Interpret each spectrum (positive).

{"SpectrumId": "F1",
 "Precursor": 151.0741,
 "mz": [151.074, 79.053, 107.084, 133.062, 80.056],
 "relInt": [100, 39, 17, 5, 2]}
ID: C9H11O2+; most likely C9H10O2 as [M+H]+. No structure assigned. It comes off at 309 s.

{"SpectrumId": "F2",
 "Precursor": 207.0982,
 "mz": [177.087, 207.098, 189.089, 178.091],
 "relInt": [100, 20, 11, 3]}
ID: Precursor loses CH2O to 177.087. It comes off at 316 s.

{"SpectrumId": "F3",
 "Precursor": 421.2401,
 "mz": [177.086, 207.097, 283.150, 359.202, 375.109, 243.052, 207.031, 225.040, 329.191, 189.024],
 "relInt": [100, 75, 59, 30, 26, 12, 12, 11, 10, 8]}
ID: [M+H]+ of C16H32N6O7, probably COCOCN(COC)c1nc(N(COC)COC)nc(N(COC)COC)n1. Likely class: Organonitrogen compounds. It comes off at 312 s.
Annotated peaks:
189.024 = C4H5N4O5+
225.040 = C13H7NO3+•
283.150 = C13H21N3O4+•
329.191 = C13H25N6O4+ (C3H8O3 lost)
Structure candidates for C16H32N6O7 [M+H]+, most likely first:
COCOCN(COC)c1nc(N(COC)COC)nc(N(COC)COC)n1: 72%
none of these: 28%

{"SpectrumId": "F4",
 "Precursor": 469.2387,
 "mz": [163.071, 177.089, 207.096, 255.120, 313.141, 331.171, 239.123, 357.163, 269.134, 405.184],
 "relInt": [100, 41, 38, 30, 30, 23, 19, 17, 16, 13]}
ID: Unknown. It comes off at 301 s.

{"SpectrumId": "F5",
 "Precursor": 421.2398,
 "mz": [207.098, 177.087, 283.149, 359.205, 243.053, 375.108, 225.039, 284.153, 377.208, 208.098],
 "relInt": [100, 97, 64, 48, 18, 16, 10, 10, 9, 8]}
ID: [M+H]+ of C16H32N6O7, probably COCOCN(COC)c1nc(N(COC)COC)nc(N(COC)COC)n1. Likely class: Organonitrogen compounds. It comes off at 311 s.
Annotated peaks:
207.098 = C8H11N6O+
283.149 = C13H21N3O4+•
Structure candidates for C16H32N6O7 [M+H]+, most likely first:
COCOCN(COC)c1nc(N(COC)COC)nc(N(COC)COC)n1: 72%
none of these: 28%

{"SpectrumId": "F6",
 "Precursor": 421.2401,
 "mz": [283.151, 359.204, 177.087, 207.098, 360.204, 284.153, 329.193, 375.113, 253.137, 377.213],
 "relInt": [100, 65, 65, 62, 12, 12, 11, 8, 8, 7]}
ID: [M+H]+ of C16H32N6O7, probably COCOCN(COC)c1nc(N(COC)COC)nc(N(COC)COC)n1. Likely class: Organonitrogen compounds. It comes off at 319 s.
Annotated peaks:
177.087 = C7H9N6+
207.098 = C8H11N6O+
253.137 = C9H21N2O6+ (C7H12N4O lost)
329.193 = C15H27N3O5+•
Structure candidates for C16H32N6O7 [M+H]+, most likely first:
COCOCN(COC)c1nc(N(COC)COC)nc(N(COC)COC)n1: 74%
none of these: 26%

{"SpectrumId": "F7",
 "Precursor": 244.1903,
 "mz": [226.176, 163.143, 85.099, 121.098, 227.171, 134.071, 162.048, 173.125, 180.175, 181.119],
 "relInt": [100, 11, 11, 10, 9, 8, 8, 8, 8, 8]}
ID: Tentative composition C13H26NO3+. It comes off at 325 s.

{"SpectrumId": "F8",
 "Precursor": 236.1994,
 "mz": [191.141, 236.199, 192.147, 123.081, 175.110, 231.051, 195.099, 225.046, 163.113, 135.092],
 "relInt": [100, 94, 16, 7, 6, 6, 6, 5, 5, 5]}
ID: Tentative composition C15H26NO+. It comes off at 305 s.
Annotated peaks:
191.141 = C13H19O+ (C2H7N lost)
236.199 = C15H26NO+ precursor

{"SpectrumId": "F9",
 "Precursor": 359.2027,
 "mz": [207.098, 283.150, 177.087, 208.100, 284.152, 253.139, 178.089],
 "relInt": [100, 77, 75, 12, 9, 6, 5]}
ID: Ion formula C14H27N6O5+; adduct and structure open. Likely class: Organonitrogen compounds. It comes off at 310 s.
Annotated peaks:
253.139 = C10H17N6O2+ (C4H10O3 lost)
283.150 = C11H19N6O3+ (C3H8O2 lost)
Structure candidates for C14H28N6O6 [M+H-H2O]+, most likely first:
COCN(CO)c1nc(N(COC)COC)nc(N(COC)COC)n1: 30%
none of these: 70%

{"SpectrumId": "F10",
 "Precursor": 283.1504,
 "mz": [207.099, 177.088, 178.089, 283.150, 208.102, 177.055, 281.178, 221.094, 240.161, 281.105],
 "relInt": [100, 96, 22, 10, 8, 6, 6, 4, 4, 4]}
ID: Tentative composition C11H19N6O3+. May be an in-source fragment. It comes off at 307 s.
Annotated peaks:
177.088 = C7H9N6+ (C4H10O3 lost)
207.099 = C10H13N3O2+•
283.150 = C11H19N6O3+ precursor

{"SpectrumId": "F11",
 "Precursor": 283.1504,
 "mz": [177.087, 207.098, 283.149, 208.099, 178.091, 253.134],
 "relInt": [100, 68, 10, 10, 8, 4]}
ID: Tentative composition C11H19N6O3+. May be an in-source fragment. It comes off at 309 s.
Annotated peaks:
177.087 = C7H9N6+ (C4H10O3 lost)
207.098 = C8H11N6O+ (C3H8O2 lost)
283.149 = C11H19N6O3+ precursor

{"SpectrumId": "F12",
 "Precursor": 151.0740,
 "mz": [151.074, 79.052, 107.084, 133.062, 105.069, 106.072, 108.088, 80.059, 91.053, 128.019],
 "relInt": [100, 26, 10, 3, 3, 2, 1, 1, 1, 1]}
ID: C9H11O2+; most likely C9H10O2 as [M+H]+. No structure assigned. It comes off at 305 s.

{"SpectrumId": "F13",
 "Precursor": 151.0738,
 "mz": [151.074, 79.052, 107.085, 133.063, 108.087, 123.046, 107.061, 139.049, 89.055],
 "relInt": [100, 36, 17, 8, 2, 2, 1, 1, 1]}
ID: Precursor loses H2O to 133.063, CO2 to 107.085. By mass alone: 107.085 C8H11+. It comes off at 307 s.

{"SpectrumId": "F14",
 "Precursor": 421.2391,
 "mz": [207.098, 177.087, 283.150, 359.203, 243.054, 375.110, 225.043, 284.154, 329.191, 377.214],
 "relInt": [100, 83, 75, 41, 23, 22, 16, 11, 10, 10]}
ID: [M+H]+ of C16H32N6O7, probably COCOCN(COC)c1nc(N(COC)COC)nc(N(COC)COC)n1. Likely class: Organonitrogen compounds. It comes off at 313 s.
Annotated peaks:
177.087 = C7H9N6+
207.098 = C8H11N6O+
283.150 = C13H21N3O4+•
329.191 = C13H25N6O4+ (C3H8O3 lost)
Structure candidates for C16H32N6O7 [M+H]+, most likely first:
COCOCN(COC)c1nc(N(COC)COC)nc(N(COC)COC)n1: 72%
none of these: 28%

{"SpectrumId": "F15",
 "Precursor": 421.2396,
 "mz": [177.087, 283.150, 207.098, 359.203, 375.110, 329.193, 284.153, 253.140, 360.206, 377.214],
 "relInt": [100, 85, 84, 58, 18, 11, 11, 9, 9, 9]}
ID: [M+H]+ of C16H32N6O7, probably COCOCN(COC)c1nc(N(COC)COC)nc(N(COC)COC)n1. Likely class: Organonitrogen compounds. It comes off at 320 s.
Annotated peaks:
177.087 = C7H9N6+
207.098 = C8H11N6O+
283.150 = C13H21N3O4+•
329.193 = C15H27N3O5+•
Structure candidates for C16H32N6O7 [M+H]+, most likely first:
COCOCN(COC)c1nc(N(COC)COC)nc(N(COC)COC)n1: 74%
none of these: 26%

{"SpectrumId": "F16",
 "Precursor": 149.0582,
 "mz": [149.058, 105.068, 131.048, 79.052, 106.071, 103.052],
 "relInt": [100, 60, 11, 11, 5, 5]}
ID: C9H9O2+; most likely C9H8O2 as [M+H]+. No structure assigned. It comes off at 302 s.

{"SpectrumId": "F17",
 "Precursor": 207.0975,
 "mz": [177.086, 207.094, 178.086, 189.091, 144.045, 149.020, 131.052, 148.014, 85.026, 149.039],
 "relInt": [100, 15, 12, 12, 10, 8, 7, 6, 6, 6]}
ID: Precursor loses CH2O to 177.086. Candidate ion formulas, none certain: C7H15N2O5+ (22% of fragment height). It comes off at 307 s.

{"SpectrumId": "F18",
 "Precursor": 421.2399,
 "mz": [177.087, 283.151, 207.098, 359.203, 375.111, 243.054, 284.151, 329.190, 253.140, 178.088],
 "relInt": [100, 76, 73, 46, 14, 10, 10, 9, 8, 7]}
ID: [M+H]+ of C16H32N6O7, probably COCOCN(COC)c1nc(N(COC)COC)nc(N(COC)COC)n1. Likely class: Organonitrogen compounds. It comes off at 321 s.
Annotated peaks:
207.098 = C8H11N6O+
329.190 = C13H25N6O4+ (C3H8O3 lost)
Structure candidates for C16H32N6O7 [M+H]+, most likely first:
COCOCN(COC)c1nc(N(COC)COC)nc(N(COC)COC)n1: 74%
none of these: 26%

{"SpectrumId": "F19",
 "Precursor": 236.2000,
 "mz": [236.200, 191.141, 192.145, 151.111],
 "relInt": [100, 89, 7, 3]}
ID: Ion formula C15H26NO+; adduct and structure open. This scan alone may not settle the call. It comes off at 314 s.
Annotated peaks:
191.141 = C13H19O+ (C2H7N lost)
236.200 = C15H26NO+ precursor

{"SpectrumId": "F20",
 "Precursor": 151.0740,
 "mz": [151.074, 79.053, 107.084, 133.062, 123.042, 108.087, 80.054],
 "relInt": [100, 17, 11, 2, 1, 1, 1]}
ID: Precursor loses H2O to 133.062, CO2 to 107.084. It comes off at 320 s.

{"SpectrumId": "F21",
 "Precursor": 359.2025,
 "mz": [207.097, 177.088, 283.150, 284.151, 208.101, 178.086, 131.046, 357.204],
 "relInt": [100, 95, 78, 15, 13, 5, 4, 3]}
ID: Ion formula C14H27N6O5+; adduct and structure open. Likely class: Organonitrogen compounds. It comes off at 303 s.
Annotated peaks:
177.088 = C7H9N6+ (C7H18O5 lost)
283.150 = C11H19N6O3+ (C3H8O2 lost)
Structure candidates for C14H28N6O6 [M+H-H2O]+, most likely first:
COCN(CO)c1nc(N(COC)COC)nc(N(COC)COC)n1: 30%
none of these: 70%

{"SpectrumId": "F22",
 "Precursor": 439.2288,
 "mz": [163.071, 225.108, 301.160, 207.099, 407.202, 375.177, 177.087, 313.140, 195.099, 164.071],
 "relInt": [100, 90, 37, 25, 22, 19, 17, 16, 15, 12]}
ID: Precursor loses CH4O to 407.202. It comes off at 302 s.

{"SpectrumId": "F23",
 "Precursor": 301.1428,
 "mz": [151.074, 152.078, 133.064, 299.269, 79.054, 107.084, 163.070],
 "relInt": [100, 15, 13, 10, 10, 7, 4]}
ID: Possibly a dimer of the ion at 151.074. Candidate ion formulas, none certain: C18H21O4+ (42% of fragment height). Assuming C18H21O4+: fragment formulas: 151.074 C9H11O2+, 133.064 C9H9O+, 79.054 C6H7+. It comes off at 315 s.

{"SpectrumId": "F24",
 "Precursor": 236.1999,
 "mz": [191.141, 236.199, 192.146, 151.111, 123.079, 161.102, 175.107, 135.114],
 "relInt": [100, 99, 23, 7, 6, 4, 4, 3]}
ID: Ion formula C15H26NO+; adduct and structure open. This scan alone may not settle the call. It comes off at 312 s.
Annotated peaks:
123.079 = C8H11O+ (C7H15N lost)
151.111 = C10H15O+ (C5H11N lost)
191.141 = C13H19O+ (C2H7N lost)
236.199 = C15H26NO+ precursor

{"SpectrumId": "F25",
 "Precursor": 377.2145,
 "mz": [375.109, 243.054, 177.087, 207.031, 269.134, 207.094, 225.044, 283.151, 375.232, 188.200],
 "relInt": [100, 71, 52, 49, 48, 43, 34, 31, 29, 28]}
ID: Ion formula C14H29N6O6+; adduct and structure open. This scan alone may not settle the call. It comes off at 321 s.

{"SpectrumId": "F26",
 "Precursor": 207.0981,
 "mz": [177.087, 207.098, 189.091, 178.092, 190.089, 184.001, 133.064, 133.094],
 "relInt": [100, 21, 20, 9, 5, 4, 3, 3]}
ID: Precursor loses CH2O to 177.087. Candidate ion formulas, none certain: C10H16NaO3+ (37% of fragment height). It comes off at 318 s.

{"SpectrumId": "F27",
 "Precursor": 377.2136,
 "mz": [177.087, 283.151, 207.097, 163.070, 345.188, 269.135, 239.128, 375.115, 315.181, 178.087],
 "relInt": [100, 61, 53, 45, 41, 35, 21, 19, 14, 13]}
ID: [M+H]+ of C14H28N6O6, probably COCN(CO)c1nc(N(COC)COC)nc(N(COC)COC)n1. Likely class: Organonitrogen compounds. This scan alone may not settle the call. It comes off at 317 s.
Annotated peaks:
163.070 = C5H11N2O4+
177.087 = C7H9N6+
207.097 = C8H11N6O+ (C6H18O5 lost)
269.135 = C12H19N3O4+•
283.151 = C13H21N3O4+•
Structure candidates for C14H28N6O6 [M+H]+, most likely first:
COCN(CO)c1nc(N(COC)COC)nc(N(COC)COC)n1: 73%
COCN(COC)c1nc(N(COC)COC)nc(N(COC)OC)n1: 5%
none of these: 22%

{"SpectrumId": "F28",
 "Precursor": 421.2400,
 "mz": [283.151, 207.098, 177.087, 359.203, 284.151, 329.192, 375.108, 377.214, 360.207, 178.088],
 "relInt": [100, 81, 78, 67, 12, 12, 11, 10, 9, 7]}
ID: [M+H]+ of C16H32N6O7, probably COCOCN(COC)c1nc(N(COC)COC)nc(N(COC)COC)n1. Likely class: Organonitrogen compounds. It comes off at 318 s.
Annotated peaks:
177.087 = C7H9N6+
207.098 = C8H11N6O+
329.192 = C13H25N6O4+ (C3H8O3 lost)
Structure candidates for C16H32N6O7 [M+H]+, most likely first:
COCOCN(COC)c1nc(N(COC)COC)nc(N(COC)COC)n1: 73%
none of these: 27%

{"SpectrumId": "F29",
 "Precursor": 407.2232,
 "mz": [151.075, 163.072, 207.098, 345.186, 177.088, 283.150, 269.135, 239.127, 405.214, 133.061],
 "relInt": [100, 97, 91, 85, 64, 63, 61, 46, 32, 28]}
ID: Tentative composition C15H31N6O7+. This ion alone may not settle the call. It comes off at 324 s.
Annotated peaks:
151.075 = C9H11O2+
163.072 = C6H7N6+
177.088 = C7H9N6+
207.098 = C8H11N6O+
269.135 = C12H19N3O4+•
283.150 = C13H21N3O4+•
345.186 = C13H25N6O5+ (C2H6O2 lost)

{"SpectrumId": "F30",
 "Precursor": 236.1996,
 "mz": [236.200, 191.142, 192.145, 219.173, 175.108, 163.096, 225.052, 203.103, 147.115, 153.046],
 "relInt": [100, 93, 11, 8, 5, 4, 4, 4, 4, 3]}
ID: Tentative composition C15H26NO+. It comes off at 315 s.
Annotated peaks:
191.142 = C13H19O+ (C2H7N lost)
219.173 = C15H23O+ (NH3 lost)
236.200 = C15H26NO+ precursor

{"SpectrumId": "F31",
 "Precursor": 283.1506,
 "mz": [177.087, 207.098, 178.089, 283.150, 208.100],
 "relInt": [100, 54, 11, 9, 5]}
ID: Unassigned. It comes off at 316 s.

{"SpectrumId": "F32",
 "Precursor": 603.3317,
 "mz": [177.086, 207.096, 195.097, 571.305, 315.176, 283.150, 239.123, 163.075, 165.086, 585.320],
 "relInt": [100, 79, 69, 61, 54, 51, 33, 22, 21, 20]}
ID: Precursor loses H2O to 585.320, CH4O to 571.305. It comes off at 324 s.

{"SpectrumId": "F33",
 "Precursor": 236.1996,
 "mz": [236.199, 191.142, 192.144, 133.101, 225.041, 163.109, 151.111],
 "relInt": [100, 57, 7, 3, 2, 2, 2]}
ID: Ion formula C15H26NO+; adduct and structure open. This scan alone may not settle the call. It comes off at 313 s.
Annotated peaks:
133.101 = C10H13+ (C5H13NO lost)
191.142 = C13H19O+ (C2H7N lost)
236.199 = C15H26NO+ precursor

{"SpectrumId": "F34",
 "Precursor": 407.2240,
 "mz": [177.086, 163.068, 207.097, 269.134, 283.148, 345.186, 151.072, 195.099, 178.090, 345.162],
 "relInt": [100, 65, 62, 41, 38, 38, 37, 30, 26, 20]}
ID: Tentative composition C15H31N6O7+. This ion alone may not settle the call. It comes off at 325 s.
Annotated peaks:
177.086 = C6H13N2O4+
195.099 = C9H13N3O2+•
269.134 = C9H21N2O7+ (C6H10N4 lost)
283.148 = C10H23N2O7+ (C5H8N4 lost)
345.186 = C13H25N6O5+ (C2H6O2 lost)

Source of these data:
Species named by the depositors: Sediment community
Instrument: maXis
Run details: method: maXis; extract: ethyl acetate; material: sediment extract
Project: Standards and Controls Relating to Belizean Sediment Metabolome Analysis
Tags: Sediment metabolome
